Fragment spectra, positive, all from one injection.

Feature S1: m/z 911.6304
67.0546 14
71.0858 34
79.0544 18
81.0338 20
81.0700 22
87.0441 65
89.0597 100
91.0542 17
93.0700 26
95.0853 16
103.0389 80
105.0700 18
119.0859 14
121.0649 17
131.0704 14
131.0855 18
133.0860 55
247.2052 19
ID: Tentatively CC(O)COC(C)COC(C)COC(C)COC(C)COC(C)COC(C)COC(C)COC(C)COC(C)COC(C)COC(C)COC(C)COC(C)COC(C)CO (C45H92O16, [M+Na]+). This ion alone may not settle the call. Elutes at 6.6 min.
Annotated peaks: 67.0546 C5H7+; 71.0858 C5H11+; 79.0544 C6H7+; 81.0338 C5H5O+; 81.0700 C6H9+; 87.0441 C4H7O2+; 89.0597 C4H9O2+; 91.0542 C7H7+; 93.0700 C7H9+; 95.0853 C7H11+; 103.0389 C4H7O3+; 105.0700 C8H9+; 119.0859 C9H11+; 121.0649 C8H9O+; 131.0704 C6H11O3+; 131.0855 C10H11+; 247.2052 C17H27O+

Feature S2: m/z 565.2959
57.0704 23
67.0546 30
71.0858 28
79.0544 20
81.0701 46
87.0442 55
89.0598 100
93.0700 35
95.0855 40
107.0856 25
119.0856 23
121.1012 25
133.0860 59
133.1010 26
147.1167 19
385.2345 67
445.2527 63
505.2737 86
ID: Neutral losses: C2H4O2 to 505.2737, C6H12O6 to 385.2345. Small ions: 147.1167 C11H15+, 121.1012 C9H13+, 119.0856 C9H11+, 107.0856 C8H11+, 95.0855 C7H11+, 93.0700 C7H9+, 89.0598 C4H9O2+, 87.0442 C4H7O2+, 81.0701 C6H9+, 79.0544 C6H7+, 71.0858 C5H11+, 67.0546 C5H7+, 57.0704 C4H9+. Formula candidates: C25H45N2O12+ (100% of fragment height). Elutes at 6.8 min.

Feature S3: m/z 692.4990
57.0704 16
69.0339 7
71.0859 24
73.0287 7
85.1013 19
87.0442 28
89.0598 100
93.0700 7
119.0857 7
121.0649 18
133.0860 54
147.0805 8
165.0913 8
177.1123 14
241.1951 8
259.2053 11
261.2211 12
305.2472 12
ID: Small ions: 121.0649 C8H9O+, 119.0857 C9H11+, 93.0700 C7H9+, 89.0598 C4H9O2+, 87.0442 C4H7O2+, 85.1013 C6H13+, 73.0287 C3H5O2+, 71.0859 C5H11+, 69.0339 C4H5O+, 57.0704 C4H9+. Elutes at 7.0 min.

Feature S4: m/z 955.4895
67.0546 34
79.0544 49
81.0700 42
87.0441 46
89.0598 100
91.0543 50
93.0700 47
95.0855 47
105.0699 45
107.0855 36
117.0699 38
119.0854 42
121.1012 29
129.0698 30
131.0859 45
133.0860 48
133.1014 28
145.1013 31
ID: Small ions: 145.1013 C11H13+, 131.0859 C10H11+, 129.0698 C10H9+, 121.1012 C9H13+, 119.0854 C9H11+, 117.0699 C9H9+, 107.0855 C8H11+, 105.0699 C8H9+, 95.0855 C7H11+, 93.0700 C7H9+, 91.0543 C7H7+, 89.0598 C4H9O2+, 87.0441 C4H7O2+, 81.0700 C6H9+, 79.0544 C6H7+, 67.0546 C5H7+. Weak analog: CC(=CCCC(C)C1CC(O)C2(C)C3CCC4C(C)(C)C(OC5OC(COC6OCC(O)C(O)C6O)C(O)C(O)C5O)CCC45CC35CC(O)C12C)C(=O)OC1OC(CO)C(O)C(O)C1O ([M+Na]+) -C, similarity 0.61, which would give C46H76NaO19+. Elutes at 7.2 min.

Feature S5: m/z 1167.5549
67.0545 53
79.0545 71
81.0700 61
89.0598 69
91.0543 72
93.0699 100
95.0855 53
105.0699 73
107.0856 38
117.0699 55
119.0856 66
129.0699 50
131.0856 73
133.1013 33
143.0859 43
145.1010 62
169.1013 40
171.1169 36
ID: Small ions: 171.1169 C13H15+, 169.1013 C13H13+, 145.1010 C11H13+, 143.0859 C11H11+, 131.0856 C10H11+, 129.0699 C10H9+, 119.0856 C9H11+, 117.0699 C9H9+, 107.0856 C8H11+, 105.0699 C8H9+, 95.0855 C7H11+, 93.0699 C7H9+, 91.0543 C7H7+, 89.0598 C4H9O2+, 81.0700 C6H9+, 79.0545 C6H7+, 67.0545 C5H7+. Elutes at 7.2 min.

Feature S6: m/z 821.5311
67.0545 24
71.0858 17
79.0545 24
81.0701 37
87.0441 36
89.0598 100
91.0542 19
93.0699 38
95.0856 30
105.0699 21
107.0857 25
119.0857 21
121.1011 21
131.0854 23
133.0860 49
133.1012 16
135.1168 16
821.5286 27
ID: Small ions: 135.1168 C10H15+, 131.0854 C10H11+, 121.1011 C9H13+, 119.0857 C9H11+, 107.0857 C8H11+, 105.0699 C8H9+, 95.0856 C7H11+, 93.0699 C7H9+, 91.0542 C7H7+, 89.0598 C4H9O2+, 87.0441 C4H7O2+, 81.0701 C6H9+, 79.0545 C6H7+, 71.0858 C5H11+, 67.0545 C5H7+. Elutes at 7.9 min.

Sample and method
Sample origin: Homo sapiens
MS platform: Q Exactive
Study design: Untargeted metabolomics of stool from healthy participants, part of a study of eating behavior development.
Method: C18 RP-UHPLC, Q Exactive, positive mode
Clinical group: healthy
Material: stool
Extract: ethanol-water (9:1)
Title: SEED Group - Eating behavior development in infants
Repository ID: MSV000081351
